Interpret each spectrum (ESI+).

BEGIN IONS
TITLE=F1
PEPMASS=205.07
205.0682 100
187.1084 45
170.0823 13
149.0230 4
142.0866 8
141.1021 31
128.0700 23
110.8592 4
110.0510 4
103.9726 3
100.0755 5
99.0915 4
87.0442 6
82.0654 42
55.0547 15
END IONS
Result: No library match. No confident formula. Low-mass fragments fit 142.0866 C7H12NO2+, 100.0755 C5H10NO+, 87.0442 C4H7O2+, 82.0654 C5H8N+, 55.0547 C4H7+. Eluted at 699 s.

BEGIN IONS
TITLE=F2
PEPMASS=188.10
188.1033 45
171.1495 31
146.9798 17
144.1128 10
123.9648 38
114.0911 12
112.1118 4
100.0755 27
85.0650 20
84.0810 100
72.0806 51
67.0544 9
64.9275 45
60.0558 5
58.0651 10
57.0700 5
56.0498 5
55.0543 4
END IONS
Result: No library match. No confident formula. Low-mass fragments fit 58.0651 C3H8N+. Eluted at 700 s.

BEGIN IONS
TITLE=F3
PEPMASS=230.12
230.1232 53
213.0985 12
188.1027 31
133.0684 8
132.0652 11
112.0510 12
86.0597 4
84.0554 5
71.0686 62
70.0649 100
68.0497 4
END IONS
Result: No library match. No confident formula. Low-mass fragments fit 70.0649 C4H8N+. Often a marker: 70.0649 (proline immonium); isomers are possible. Eluted at 701 s.

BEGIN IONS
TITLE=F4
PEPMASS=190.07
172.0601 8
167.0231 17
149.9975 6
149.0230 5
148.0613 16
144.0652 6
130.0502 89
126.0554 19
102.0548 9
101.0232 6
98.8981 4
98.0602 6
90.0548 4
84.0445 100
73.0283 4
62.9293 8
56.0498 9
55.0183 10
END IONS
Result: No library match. No confident formula. Low-mass fragments fit 148.0613 C6H6N5+, 144.0652 C6H10NO3+, 130.0502 C5H8NO3+, 126.0554 C6H8NO2+, 102.0548 C4H8NO2+, 101.0232 C4H5O3+, 98.0602 C5H8NO+, 84.0445 C4H6NO+, 56.0498 C3H6N+, 55.0183 C3H3O+. Often a marker: 84.0445 (glutamate or glutamine fragment); isomers are possible. Eluted at 702 s.

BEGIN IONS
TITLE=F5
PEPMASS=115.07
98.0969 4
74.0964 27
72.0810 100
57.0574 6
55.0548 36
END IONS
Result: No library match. No confident formula. Eluted at 702 s.

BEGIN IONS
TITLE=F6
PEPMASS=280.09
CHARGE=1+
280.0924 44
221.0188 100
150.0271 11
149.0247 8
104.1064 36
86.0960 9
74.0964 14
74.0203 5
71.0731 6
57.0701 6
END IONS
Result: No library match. No confident formula. Low-mass fragments fit 86.0960 C5H12N+, 74.0964 C4H12N+, 57.0701 C4H9+. Eluted at 703 s.

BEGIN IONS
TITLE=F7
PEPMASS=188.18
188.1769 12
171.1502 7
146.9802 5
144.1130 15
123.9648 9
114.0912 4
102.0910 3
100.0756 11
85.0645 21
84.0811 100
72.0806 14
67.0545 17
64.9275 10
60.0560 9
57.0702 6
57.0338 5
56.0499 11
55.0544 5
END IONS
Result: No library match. No confident formula. Eluted at 705 s.

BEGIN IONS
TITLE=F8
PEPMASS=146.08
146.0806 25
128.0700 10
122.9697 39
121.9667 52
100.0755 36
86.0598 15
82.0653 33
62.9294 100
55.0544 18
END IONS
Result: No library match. No confident formula. Low-mass fragments fit 100.0755 C5H10NO+, 86.0598 C4H8NO+, 82.0653 C5H8N+, 55.0544 C4H7+. Eluted at 705 s.

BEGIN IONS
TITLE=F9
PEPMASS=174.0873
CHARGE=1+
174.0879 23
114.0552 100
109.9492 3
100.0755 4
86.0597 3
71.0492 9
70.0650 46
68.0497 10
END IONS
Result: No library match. No confident formula. Low-mass fragments fit 114.0552 C5H8NO2+, 71.0492 C4H7O+, 70.0650 C4H8N+, 68.0497 C4H6N+. Often a marker: 70.0650 (proline immonium); isomers are possible. Eluted at 705 s.

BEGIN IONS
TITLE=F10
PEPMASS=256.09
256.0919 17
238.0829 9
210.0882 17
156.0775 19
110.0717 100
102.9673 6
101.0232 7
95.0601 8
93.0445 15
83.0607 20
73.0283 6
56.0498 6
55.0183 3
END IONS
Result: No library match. No confident formula. Low-mass fragments fit 110.0717 C5H8N3+, 101.0232 C4H5O3+, 95.0601 C5H7N2+, 93.0445 C5H5N2+, 83.0607 C4H7N2+, 73.0283 C3H5O2+, 56.0498 C3H6N+. Often a marker: 110.0717 (histidine immonium); isomers are possible. Eluted at 706 s.

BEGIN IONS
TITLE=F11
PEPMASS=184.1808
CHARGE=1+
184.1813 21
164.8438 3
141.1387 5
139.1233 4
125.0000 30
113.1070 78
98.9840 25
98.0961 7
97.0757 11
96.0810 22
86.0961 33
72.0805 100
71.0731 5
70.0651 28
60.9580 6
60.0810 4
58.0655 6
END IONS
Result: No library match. No confident formula. Low-mass fragments fit 113.1070 C6H13N2+, 98.0961 C6H12N+, 97.0757 C5H9N2+, 96.0810 C6H10N+, 86.0961 C5H12N+, 72.0805 C4H10N+, 70.0651 C4H8N+, 58.0655 C3H8N+. Often a marker: 70.0651 (proline immonium); isomers are possible. Eluted at 707 s.

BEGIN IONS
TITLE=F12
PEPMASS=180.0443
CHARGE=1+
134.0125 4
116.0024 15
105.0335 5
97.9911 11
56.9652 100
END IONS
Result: Likely calcium adduct ion: CaC6H10N3O+. Eluted at 707 s.

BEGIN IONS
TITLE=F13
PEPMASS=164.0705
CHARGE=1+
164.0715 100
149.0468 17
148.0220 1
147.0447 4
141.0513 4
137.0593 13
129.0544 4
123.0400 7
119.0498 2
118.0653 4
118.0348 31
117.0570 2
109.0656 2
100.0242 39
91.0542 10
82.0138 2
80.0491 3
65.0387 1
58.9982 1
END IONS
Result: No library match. No confident formula. Low-mass fragments fit 118.0653 C8H8N+, 91.0542 C7H7+, 80.0491 C5H6N+. Often a marker: 91.0542 (benzyl or tropylium); isomers are possible. Eluted at 708 s.

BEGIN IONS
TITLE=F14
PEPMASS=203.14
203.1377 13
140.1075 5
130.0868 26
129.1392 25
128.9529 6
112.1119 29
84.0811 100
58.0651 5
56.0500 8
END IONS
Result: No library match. No confident formula. Low-mass fragments fit 140.1075 C8H14NO+, 112.1119 C7H14N+, 84.0811 C5H10N+, 58.0651 C3H8N+, 56.0500 C3H6N+. Often a marker: 84.0811 (lysine or pipecolate immonium); isomers are possible. Eluted at 708 s.

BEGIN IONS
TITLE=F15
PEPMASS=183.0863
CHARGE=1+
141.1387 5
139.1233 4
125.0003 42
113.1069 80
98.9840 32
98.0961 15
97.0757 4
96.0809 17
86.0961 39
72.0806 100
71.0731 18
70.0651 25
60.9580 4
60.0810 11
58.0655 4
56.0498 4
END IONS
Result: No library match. No confident formula. Low-mass fragments fit 72.0806 C4H10N+, 70.0651 C4H8N+, 60.0810 C3H10N+. Often a marker: 70.0651 (proline immonium); isomers are possible. Eluted at 708 s.

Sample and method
Source: Homo sapiens
Acquired on: Q Exactive
Smoking: NonSmoker
Material: urine
Method: pHILIC, Q Exactive, positive mode MS/MS
Clinical group: resistant hypertension patients
Extract: chloroform/methanol/water (1:3:1)
Title: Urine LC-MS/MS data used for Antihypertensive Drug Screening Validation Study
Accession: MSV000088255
